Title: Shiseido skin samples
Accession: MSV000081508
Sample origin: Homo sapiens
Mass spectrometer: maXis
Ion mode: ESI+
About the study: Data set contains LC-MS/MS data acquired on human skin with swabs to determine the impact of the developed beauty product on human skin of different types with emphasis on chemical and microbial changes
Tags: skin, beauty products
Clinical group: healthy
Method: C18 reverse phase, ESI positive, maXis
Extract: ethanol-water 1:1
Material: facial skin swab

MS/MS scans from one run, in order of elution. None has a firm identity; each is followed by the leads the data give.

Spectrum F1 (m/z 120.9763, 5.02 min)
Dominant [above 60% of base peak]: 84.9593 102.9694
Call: Reads as inorganic or metal-containing ion. This scan alone may not settle the call. Confidence 0.76.

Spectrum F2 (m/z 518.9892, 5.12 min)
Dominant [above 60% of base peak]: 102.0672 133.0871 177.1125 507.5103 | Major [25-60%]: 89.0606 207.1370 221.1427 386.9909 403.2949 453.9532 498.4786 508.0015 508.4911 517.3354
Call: Fragments with one fitting formula: 89.0606 C4H9O2+. Often a marker: 89.0606 (polyethylene glycol unit); isomers are possible.

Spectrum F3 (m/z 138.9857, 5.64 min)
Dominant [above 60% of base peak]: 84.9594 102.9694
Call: Reads as inorganic or metal-containing ion. Confidence 0.80.
